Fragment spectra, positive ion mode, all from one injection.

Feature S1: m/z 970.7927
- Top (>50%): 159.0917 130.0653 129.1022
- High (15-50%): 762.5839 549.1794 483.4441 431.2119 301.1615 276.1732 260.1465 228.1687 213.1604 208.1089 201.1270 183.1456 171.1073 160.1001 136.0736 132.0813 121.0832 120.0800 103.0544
Low-mass fragments fit 132.0813 C9H10N+, 130.0653 C9H8N+, 103.0544 C8H7+. No confident formula. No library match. RT 579 s.

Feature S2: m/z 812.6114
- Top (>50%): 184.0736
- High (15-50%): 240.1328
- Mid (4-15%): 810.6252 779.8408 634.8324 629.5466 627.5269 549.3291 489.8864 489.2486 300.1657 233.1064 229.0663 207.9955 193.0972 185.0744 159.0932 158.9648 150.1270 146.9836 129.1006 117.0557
A weak lead: PC 38:3, C46H86NO8P, [M+H]+. Confidence 0.57. RT 455 s.
Peaks:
- 146.9836 C4H4O4P+
- 150.1270 C10H16N+
- 193.0972 C8H18O3P+
- 629.5466 C41H73O4+

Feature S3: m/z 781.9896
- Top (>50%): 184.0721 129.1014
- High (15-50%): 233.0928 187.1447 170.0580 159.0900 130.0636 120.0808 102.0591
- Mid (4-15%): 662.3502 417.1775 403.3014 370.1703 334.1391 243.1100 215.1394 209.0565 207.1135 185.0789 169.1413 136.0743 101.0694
Low-mass fragments fit 101.0694 C4H9N2O+. No confident formula. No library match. RT 371 s.

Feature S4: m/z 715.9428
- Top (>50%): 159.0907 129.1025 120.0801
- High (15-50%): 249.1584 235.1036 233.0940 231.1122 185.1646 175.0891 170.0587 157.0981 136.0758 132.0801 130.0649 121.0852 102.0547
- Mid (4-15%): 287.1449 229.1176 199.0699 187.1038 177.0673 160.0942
Low-mass fragments fit 130.0649 C9H8N+, 102.0547 C4H8NO2+. No confident formula. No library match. RT 575 s.

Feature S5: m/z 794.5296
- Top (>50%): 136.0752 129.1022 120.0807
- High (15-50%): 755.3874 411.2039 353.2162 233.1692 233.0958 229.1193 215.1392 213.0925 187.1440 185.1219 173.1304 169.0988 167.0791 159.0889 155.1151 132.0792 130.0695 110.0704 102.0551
Low-mass fragments fit 102.0551 C4H8NO2+. No confident formula. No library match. RT 355 s.

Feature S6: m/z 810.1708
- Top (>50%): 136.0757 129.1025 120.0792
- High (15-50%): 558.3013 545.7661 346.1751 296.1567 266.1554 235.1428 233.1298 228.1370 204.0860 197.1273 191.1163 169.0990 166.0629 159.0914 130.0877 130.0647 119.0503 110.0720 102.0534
Low-mass fragments fit 130.0647 C9H8N+, 102.0534 C4H8NO2+. No confident formula. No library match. RT 351 s.

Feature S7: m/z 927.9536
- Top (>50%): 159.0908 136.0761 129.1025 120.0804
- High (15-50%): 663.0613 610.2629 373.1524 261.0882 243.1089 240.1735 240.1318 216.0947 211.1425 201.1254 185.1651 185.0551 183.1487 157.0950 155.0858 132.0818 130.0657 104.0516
Low-mass fragments fit 155.0858 C12H11+, 136.0761 C8H10NO+, 130.0657 C9H8N+. No confident formula. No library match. RT 353 s.

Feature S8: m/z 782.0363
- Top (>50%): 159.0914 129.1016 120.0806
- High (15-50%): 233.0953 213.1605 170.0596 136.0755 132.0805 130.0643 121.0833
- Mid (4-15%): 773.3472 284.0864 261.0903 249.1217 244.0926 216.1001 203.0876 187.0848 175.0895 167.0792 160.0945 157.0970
Low-mass fragments fit 132.0805 C9H10N+. No confident formula. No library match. RT 578 s.

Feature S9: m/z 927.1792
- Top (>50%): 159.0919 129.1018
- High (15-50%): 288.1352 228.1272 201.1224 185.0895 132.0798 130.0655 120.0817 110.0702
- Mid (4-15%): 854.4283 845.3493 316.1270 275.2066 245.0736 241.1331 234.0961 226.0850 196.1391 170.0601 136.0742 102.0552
Low-mass fragments fit 130.0655 C9H8N+, 102.0552 C4H8NO2+. No confident formula. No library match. RT 578 s.

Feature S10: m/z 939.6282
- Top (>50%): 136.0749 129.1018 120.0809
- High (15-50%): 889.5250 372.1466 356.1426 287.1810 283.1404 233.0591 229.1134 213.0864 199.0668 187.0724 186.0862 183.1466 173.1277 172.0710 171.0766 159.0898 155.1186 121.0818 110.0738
Low-mass fragments fit 155.1186 C8H15N2O+. No confident formula. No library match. RT 353 s.

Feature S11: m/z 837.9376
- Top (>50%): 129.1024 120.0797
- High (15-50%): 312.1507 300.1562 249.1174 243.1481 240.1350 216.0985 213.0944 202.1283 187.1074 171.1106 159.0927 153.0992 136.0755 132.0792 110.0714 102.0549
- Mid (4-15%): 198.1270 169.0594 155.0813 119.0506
Low-mass fragments fit 102.0549 C4H8NO2+. No confident formula. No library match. RT 351 s.

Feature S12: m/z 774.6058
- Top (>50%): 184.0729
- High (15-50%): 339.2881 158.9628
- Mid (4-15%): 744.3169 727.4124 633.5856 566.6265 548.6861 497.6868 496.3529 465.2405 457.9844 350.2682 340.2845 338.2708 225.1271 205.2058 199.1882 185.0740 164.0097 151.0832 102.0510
Precursor loses C2H8NO4P to 633.5856. No confident formula. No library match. RT 440 s.

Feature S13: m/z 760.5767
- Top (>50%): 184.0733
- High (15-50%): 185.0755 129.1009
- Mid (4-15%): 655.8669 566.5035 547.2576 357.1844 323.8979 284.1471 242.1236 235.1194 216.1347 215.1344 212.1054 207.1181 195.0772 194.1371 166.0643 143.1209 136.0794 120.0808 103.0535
A weak lead: PC 34:1, C42H82NO8P, [M+H]+. This scan alone may not settle the call. Confidence 0.68. RT 365 s.
Peaks:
- 103.0535 C8H7+
- 166.0643 C12H8N+
- 184.0733 C5H15NO4P+
- 194.1371 C8H20NO4+
- 195.0772 C7H16O4P+
- 284.1471 C14H22NO5+

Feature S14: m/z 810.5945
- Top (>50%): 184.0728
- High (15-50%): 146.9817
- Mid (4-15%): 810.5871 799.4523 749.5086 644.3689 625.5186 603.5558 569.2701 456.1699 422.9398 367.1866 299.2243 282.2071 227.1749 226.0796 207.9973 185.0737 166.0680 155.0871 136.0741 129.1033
Probably PC 38:4, C46H84NO8P, as [M+H]+. Confidence 0.74. RT 377 s.
Peaks:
- 136.0741 C8H10NO+
- 184.0728 C5H15NO4P+
- 282.2071 C16H28NO3+

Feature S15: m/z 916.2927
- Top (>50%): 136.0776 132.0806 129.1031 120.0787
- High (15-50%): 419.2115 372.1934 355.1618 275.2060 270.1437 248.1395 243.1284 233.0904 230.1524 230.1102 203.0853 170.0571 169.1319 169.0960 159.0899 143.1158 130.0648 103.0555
Low-mass fragments fit 132.0806 C9H10N+, 130.0648 C9H8N+. No confident formula. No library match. RT 359 s.

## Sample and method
Instrument: maXis
Run type: blank
Method: aqueous extract, maXis
Study: Human dataset
Tags: Human, Gastrointestinal tract
